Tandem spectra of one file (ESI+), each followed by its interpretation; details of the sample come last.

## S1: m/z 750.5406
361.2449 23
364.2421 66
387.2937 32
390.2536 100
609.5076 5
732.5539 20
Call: Ion formula C43H77NO7P+; adduct and structure open. This scan alone may not settle the call. RT = 20.4 min

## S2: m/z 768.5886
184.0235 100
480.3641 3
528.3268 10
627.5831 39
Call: Ion formula probably C44H83NO7P+. RT = 20.6 min

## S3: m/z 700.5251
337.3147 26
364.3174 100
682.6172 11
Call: Ion formula probably C39H75NO7P+. This scan alone may not settle the call. RT = 20.6 min

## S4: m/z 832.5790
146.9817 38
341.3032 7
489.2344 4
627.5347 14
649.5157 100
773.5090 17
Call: Tentatively the lipid PC 38:4 (C46H84NO8P, [M+Na]+). (p = 0.50). RT = 20.8 min

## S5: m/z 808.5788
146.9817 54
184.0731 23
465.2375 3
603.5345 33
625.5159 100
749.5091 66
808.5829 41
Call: Ion formula probably C44H84NNaO8P+. Class: Glycerophospholipids. (p = 0.64). RT = 21.1 min

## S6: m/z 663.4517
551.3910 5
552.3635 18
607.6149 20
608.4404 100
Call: Ion formula C42H64O4P+; adduct and structure open. This scan alone may not settle the call. RT = 21.2 min

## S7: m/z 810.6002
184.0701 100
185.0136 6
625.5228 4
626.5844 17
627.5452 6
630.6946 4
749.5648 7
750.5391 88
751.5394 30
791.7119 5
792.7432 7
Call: Fragments: 750.5391 C43H77NO7P+, 627.5452 C38H76O4P+. Ion formula C46H85NO8P+; adduct and structure open. RT = 21.2 min

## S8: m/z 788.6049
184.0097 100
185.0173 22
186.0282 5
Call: Ion formula probably C44H85NO8P+. The selected precursor is its M+2 isotope peak. RT = 21.3 min

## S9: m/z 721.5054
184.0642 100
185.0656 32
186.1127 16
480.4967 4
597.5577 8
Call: Ion formula probably C38H73O12+. This scan alone may not settle the call. Some main peaks are unassigned, so the spectrum may be mixed. RT = 21.4 min

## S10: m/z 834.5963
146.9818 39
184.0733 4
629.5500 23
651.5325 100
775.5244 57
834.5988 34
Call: Ion formula probably C46H86NNaO8P+. Class: Glycerophospholipids. (p = 0.59). RT = 21.4 min

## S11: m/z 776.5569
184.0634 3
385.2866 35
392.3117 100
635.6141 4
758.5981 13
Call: Ion formula C45H79NO7P+; adduct and structure open. This scan alone may not settle the call. RT = 21.6 min

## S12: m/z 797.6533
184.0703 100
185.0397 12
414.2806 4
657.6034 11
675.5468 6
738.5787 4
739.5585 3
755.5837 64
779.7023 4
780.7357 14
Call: Ion formula probably C46H90N2O6P+. This scan alone may not settle the call. RT = 21.6 min

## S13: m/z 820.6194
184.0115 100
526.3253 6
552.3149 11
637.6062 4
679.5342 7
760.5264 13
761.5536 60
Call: Ion formula probably C48H87NO7P+. This scan alone may not settle the call. RT = 21.7 min

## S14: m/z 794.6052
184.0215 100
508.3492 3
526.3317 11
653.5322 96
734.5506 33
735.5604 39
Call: Ion formula probably C46H85NO7P+. This scan alone may not settle the call. RT = 21.7 min

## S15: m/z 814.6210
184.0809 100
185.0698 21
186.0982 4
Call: Ion formula probably C46H87NO8P+. The selected precursor is its M+2 isotope peak. RT = 21.7 min

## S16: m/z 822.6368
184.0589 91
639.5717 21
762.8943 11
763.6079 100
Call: Ion formula probably C48H89NO7P+. This scan alone may not settle the call. RT = 21.8 min

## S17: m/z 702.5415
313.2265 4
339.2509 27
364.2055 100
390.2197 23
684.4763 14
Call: Ion formula C39H77NO7P+; adduct and structure open. This scan alone may not settle the call. RT = 21.8 min

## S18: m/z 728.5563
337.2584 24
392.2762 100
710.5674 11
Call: Ion formula C41H79NO7P+; adduct and structure open. This scan alone may not settle the call. RT = 22.1 min

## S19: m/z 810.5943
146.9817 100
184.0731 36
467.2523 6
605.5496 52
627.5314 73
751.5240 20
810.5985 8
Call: Ion formula probably C44H86NNaO8P+. This scan alone may not settle the call. (p = 0.87). RT = 22.1 min

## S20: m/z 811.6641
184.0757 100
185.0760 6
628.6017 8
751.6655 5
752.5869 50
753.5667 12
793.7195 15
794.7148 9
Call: Tentatively the lipid SM 42:3;O2 (C47H91N2O6P, [M+H]+). This scan alone may not settle the call. (p = 0.64). RT = 22.2 min

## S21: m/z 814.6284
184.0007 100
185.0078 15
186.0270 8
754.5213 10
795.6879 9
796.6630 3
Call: C46H89NO8P+; most likely C46H88NO8P as [M+H]+. No structure assigned. This scan alone may not settle the call. (p = 0.73). RT = 22.2 min

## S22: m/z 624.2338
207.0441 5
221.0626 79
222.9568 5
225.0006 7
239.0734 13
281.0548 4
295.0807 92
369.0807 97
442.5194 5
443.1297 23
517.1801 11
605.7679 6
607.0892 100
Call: Reads as siloxane background ion. This scan alone may not settle the call. (p = 0.93). RT = 22.2 min

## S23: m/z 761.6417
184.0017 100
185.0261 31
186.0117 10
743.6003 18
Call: Ion formula probably C43H88N2O6P+. The selected precursor is its M+2 isotope peak. RT = 22.2 min

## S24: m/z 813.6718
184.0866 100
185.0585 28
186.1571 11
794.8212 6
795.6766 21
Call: Ion formula probably C47H92N2O6P+. The selected precursor is its M+2 isotope peak. (p = 0.53). RT = 22.3 min

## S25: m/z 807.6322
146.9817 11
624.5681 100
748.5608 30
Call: Fragment formulas: 748.5608 C42H80NNaO6P+, 146.9817 C2H5NaO4P+. Tentatively the lipid SM 40:2;O2 (C45H89N2O6P, [M+Na]+). (p = 0.51). RT = 22.4 min

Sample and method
Organism or sample type: Homo sapiens
Instrument: LTQ Velos ETD
Material: blood plasma
Clinical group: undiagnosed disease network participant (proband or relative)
Method: LC-MS/MS lipidomics positive mode
Data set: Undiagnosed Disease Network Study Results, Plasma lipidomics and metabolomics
